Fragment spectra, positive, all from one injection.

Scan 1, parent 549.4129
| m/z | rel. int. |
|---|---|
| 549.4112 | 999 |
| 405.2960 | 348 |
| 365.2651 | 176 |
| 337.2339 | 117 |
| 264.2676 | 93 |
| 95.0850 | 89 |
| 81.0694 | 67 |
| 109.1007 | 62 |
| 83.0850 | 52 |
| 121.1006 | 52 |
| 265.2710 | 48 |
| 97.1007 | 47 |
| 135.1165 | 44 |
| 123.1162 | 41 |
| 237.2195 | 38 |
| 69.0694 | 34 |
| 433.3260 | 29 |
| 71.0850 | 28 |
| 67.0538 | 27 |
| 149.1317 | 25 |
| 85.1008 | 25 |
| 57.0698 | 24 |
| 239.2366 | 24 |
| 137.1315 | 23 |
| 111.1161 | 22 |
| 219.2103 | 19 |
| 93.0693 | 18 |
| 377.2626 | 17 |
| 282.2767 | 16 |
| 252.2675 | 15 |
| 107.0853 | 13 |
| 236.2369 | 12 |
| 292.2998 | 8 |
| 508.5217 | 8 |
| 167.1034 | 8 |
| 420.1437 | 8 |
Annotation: Ion C31H58NaO6+, likely [M+Na]+ of C31H58O6; structure open. Estimated probability 0.77. Eluted at 12.8 min.
Peak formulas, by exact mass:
- 57.0698 C4H9+
- 67.0538 C5H7+
- 69.0694 C5H9+
- 71.0850 C5H11+
- 81.0694 C6H9+
- 83.0850 C6H11+
- 85.1008 C6H13+
- 93.0693 C7H9+
- 95.0850 C7H11+
- 97.1007 C7H13+
- 109.1007 C8H13+
- 111.1161 C8H15+
- 121.1006 C9H13+
- 123.1162 C9H15+
- 135.1165 C10H15+
- 137.1315 C10H17+
- 149.1317 C11H17+
- 219.2103 C16H27+
- 237.2195 C16H29O+
- 239.2366 C16H31O+
- 337.2339 C18H34NaO4+
- 365.2651 C20H38NaO4+
- 405.2960 C23H42NaO4+
- 433.3260 C25H46NaO4+
- 549.4112 C31H58NaO6+ precursor

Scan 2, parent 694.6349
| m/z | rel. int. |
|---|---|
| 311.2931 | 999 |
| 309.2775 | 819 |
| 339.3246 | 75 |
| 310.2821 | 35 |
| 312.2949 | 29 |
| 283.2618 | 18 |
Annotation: Best ion formula, uncertain: C43H84NO5+. Eluted at 12.8 min.
Peak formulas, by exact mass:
- 309.2775 C20H37O2+
- 311.2931 C20H39O2+
- 339.3246 C22H43O2+

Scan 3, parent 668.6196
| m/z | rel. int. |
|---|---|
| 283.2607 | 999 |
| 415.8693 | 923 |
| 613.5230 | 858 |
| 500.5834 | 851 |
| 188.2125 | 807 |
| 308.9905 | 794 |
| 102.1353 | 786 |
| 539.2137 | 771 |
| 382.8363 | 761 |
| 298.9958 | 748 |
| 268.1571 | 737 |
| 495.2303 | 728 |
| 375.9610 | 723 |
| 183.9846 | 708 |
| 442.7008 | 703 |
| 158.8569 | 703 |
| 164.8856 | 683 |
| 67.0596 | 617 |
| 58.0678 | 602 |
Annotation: Best ion formula, uncertain: C41H82NO5+. Eluted at 12.8 min.

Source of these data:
Source given for the study: environmental samples
Acquired on: LTQ Orbitrap Elite
Preparation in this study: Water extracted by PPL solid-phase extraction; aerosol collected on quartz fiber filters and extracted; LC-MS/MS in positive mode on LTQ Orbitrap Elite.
Setting: river water (Tijuana River)
Material: seawater or river water
Extract: PPL solid-phase extraction
Latitude and longitude as deposited: 32.55 N, 117.08 W
Site: Tijuana River
Method: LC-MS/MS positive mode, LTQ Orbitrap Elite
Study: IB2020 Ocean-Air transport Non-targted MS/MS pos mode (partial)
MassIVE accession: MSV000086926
